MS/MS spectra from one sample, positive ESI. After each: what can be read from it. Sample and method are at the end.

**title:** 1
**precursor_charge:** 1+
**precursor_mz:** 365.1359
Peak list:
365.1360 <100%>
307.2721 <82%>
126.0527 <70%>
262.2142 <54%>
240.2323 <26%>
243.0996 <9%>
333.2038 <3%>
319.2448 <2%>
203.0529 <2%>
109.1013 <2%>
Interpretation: Tentative composition C20H22NaO5+. This ion alone may not settle the call. Retention 1138 s.

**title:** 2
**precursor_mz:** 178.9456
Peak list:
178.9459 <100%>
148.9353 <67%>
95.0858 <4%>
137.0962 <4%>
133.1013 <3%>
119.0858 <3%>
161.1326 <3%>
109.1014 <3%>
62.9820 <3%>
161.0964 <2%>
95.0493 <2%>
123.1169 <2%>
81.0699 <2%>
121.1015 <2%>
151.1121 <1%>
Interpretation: Mass differences fit CH2O to 148.9353. Retention 1139 s.

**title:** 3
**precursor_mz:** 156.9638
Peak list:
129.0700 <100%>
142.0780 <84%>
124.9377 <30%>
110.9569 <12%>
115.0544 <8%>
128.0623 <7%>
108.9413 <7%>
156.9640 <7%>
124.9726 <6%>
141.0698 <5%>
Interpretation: Likely inorganic or metal-containing ion. This scan alone may not settle the call. (p = 0.78). Retention 1140 s.

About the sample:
Instrument: Q Exactive HF
Study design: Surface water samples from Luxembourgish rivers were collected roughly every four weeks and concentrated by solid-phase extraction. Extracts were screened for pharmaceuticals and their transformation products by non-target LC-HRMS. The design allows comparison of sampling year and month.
Material: river surface water
Extract: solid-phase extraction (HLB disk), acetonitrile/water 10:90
Method: LC-HRMS Q Exactive HF, positive mode
Setting: river, Luxembourg monitoring
Dataset: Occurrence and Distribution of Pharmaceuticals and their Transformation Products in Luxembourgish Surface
